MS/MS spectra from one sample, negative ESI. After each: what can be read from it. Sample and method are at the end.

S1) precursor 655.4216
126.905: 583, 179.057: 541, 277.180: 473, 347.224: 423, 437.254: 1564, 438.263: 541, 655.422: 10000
[M-H]- of C39H60O8; a weak lead is CC(C)(C)c1cc(CCC(=O)OCC(CO)(CO)COC(=O)CCc2cc(C(C)(C)C)c(O)c(C(C)(C)C)c2)cc(C(C)(C)C)c1O or something close to it. Elutes at 9.1 min.
Assigned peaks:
- 179.057 = C6H11O6-
- 277.180 = C17H25O3-
- 347.224 = C21H31O4-
- 437.254 = C24H37O7-
- 438.263 = C24H38O7-•
- 655.422 = precursor
Candidates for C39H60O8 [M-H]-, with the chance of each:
- CC(C)(C)c1cc(CCC(=O)OCC(CO)(CO)COC(=O)CCc2cc(C(C)(C)C)c(O)c(C(C)(C)C)c2)cc(C(C)(C)C)c1O (0.45)
- CC(C)(C)c1cc(CCC(=O)OCOCCCOCOC(=O)CCc2cc(C(C)(C)C)c(O)c(C(C)(C)C)c2)cc(C(C)(C)C)c1O (0.08)
- CC(COCOC(=O)CCc1cc(C(C)(C)C)c(O)c(C(C)(C)C)c1)OCOC(=O)CCc1cc(C(C)(C)C)c(O)c(C(C)(C)C)c1 (0.05)
- something else (0.42)

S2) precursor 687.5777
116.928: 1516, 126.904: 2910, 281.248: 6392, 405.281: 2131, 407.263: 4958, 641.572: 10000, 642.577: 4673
Reads as inorganic or metal-containing ion. Elutes at 9.1 min.

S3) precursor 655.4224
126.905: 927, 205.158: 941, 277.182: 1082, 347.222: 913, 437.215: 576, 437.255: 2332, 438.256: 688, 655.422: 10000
[M-H]- of C39H60O8; a weak lead is CC(C)(C)c1cc(CCC(=O)OCC(CO)(CO)COC(=O)CCc2cc(C(C)(C)C)c(O)c(C(C)(C)C)c2)cc(C(C)(C)C)c1O or something close to it. Class: Benzene and substituted derivatives. Elutes at 9.2 min.
Assigned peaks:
- 277.182 = C17H25O3-
- 347.222 = C21H31O4-
- 437.255 = C24H37O7-
- 655.422 = precursor
Candidates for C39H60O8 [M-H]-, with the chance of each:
- CC(C)(C)c1cc(CCC(=O)OCC(CO)(CO)COC(=O)CCc2cc(C(C)(C)C)c(O)c(C(C)(C)C)c2)cc(C(C)(C)C)c1O (0.45)
- CC(C)(C)c1cc(CCC(=O)OCOCCCOCOC(=O)CCc2cc(C(C)(C)C)c(O)c(C(C)(C)C)c2)cc(C(C)(C)C)c1O (0.08)
- CC(COCOC(=O)CCc1cc(C(C)(C)C)c(O)c(C(C)(C)C)c1)OCOC(=O)CCc1cc(C(C)(C)C)c(O)c(C(C)(C)C)c1 (0.05)
- something else (0.42)

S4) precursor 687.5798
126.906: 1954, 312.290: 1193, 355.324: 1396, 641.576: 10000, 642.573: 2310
Tentative composition C40H79O8-. A better scan would help confirm this. Elutes at 9.2 min.
Assigned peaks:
- 641.576 = C39H77O6-

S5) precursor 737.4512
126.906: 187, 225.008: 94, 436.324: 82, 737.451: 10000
Tentative composition C37H69O12S-. Elutes at 9.3 min.

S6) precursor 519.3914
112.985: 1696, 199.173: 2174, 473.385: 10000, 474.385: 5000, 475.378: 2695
Composition C28H55O8-; not identified further. A better scan would help confirm this. Much of the strong signal is not assigned to this ion. Elutes at 9.3 min.

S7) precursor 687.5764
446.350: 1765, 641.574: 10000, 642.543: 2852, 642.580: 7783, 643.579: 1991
Tentative composition C40H79O8-. A better scan would help confirm this. Elutes at 9.3 min.
Assigned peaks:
- 641.574 = C39H77O6-

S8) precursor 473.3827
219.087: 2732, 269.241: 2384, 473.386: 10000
Tentative composition C27H53O6-. This ion alone may not settle the call. Elutes at 9.3 min.
Assigned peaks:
- 219.087 = C9H15O6-
- 473.386 = precursor

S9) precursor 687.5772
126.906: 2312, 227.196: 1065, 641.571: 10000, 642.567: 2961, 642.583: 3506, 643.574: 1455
Reads as inorganic or metal-containing ion. Elutes at 9.3 min.

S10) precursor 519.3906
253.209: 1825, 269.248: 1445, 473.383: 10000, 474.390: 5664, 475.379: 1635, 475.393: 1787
Tentative composition C28H55O8-. A better scan would help confirm this. Elutes at 9.3 min.
Assigned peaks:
- 269.248 = C17H33O2-
- 473.383 = C27H53O6-

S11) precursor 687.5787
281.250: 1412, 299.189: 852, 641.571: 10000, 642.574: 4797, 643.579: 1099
Reads as inorganic or metal-containing ion. Elutes at 9.3 min.

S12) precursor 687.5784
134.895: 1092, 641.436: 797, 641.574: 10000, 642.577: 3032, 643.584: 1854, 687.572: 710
Reads as inorganic or metal-containing ion. Elutes at 9.4 min.

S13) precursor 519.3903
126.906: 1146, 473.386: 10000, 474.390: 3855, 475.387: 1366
Tentative composition C28H55O8-. A better scan would help confirm this. Elutes at 9.4 min.
Assigned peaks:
- 473.386 = C27H53O6-

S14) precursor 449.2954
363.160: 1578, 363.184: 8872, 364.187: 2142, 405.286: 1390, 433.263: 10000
Formula candidates: C26H42ClN2O2- 0.09. Elutes at 9.5 min.

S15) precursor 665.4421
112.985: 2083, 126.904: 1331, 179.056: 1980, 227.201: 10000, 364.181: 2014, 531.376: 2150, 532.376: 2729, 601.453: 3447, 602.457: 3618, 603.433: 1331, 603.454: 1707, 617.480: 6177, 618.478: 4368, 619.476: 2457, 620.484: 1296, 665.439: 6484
Composition C34H66O10P-; not identified further. A better scan would help confirm this. Much of the strong signal is not assigned to this ion. Elutes at 9.5 min.

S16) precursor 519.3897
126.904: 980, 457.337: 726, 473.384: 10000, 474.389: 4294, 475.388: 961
Tentative composition C28H55O8-. A better scan would help confirm this. Elutes at 9.5 min.
Assigned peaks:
- 473.384 = C27H53O6-

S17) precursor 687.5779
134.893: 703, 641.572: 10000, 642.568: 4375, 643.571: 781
Tentative composition C40H79O8-. A better scan would help confirm this. Elutes at 9.5 min.
Assigned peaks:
- 641.572 = C39H77O6-

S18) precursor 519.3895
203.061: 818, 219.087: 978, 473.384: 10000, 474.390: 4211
Tentative composition C28H55O8-. Elutes at 9.5 min.
Assigned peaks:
- 219.087 = C9H15O6-
- 473.384 = C27H53O6-

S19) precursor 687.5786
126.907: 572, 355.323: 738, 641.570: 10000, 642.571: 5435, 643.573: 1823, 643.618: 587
Reads as inorganic or metal-containing ion. Elutes at 9.5 min.

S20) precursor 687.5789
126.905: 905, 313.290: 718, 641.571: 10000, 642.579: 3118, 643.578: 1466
Reads as inorganic or metal-containing ion. Elutes at 9.6 min.

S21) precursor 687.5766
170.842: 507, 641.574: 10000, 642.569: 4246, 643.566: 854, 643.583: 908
Reads as inorganic or metal-containing ion. Elutes at 9.6 min.

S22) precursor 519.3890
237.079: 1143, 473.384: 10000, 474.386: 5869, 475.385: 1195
Composition C28H55O8-; not identified further. A better scan would help confirm this. Elutes at 9.6 min.
Assigned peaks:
- 473.384 = C27H53O6-

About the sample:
Sample origin: Asparagopsis taxiformis
Acquired on: Bruker timsTOF
Study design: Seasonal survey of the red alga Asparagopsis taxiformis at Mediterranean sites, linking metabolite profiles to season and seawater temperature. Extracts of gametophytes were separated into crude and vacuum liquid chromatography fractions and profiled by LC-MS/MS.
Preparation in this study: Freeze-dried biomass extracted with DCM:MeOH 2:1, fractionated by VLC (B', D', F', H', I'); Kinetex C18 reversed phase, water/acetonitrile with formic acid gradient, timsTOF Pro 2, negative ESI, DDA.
Sample metadata: material: gametophyte thalli; sampling year: 2022; time: Summer
Data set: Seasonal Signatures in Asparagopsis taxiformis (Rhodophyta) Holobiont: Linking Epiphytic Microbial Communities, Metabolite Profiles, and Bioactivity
